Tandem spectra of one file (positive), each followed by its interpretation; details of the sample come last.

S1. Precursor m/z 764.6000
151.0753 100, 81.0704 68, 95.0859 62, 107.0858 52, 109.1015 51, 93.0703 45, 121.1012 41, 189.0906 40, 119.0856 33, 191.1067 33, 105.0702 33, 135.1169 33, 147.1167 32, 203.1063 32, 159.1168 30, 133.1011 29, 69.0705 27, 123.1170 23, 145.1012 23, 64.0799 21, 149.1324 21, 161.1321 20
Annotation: Small ions: 159.1168 C12H15+, 149.1324 C11H17+, 147.1167 C11H15+, 145.1012 C11H13+, 123.1170 C9H15+, 119.0856 C9H11+, 109.1015 C8H13+, 107.0858 C8H11+, 105.0702 C8H9+, 95.0859 C7H11+, 93.0703 C7H9+, 81.0704 C6H9+, 69.0705 C5H9+. No formula scored well. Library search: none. It comes off at 566 s.

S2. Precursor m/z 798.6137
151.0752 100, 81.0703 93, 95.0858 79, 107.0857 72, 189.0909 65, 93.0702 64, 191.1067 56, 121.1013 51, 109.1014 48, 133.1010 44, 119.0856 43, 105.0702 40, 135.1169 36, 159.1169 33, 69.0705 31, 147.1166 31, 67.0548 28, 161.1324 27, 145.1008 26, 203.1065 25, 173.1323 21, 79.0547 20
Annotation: Small ions: 173.1323 C13H17+, 161.1324 C12H17+, 159.1169 C12H15+, 147.1166 C11H15+, 145.1008 C11H13+, 119.0856 C9H11+, 109.1014 C8H13+, 107.0857 C8H11+, 105.0702 C8H9+, 95.0858 C7H11+, 93.0702 C7H9+, 81.0703 C6H9+, 79.0547 C6H7+, 69.0705 C5H9+, 67.0548 C5H7+. No formula scored well. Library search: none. It comes off at 564 s.

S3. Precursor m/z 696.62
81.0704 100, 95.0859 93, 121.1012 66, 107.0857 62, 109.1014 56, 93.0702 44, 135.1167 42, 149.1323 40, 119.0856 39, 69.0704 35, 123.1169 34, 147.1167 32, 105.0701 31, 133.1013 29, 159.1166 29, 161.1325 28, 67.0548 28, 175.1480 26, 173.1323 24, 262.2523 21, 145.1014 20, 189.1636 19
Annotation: Small ions: 173.1323 C13H17+, 161.1325 C12H17+, 159.1166 C12H15+, 149.1323 C11H17+, 147.1167 C11H15+, 145.1014 C11H13+, 123.1169 C9H15+, 119.0856 C9H11+, 109.1014 C8H13+, 107.0857 C8H11+, 105.0701 C8H9+, 95.0859 C7H11+, 93.0702 C7H9+, 81.0704 C6H9+, 69.0704 C5H9+, 67.0548 C5H7+. No formula scored well. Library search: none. It comes off at 566 s.

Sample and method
Organism: Euphorbiaceae
Acquired on: Q-Exactive Plus
Preparation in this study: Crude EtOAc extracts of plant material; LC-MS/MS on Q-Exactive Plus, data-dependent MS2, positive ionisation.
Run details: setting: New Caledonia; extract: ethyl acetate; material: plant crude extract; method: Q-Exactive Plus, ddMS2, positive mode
Data set: New Caledonian Euphorbiaceae part2
MassIVE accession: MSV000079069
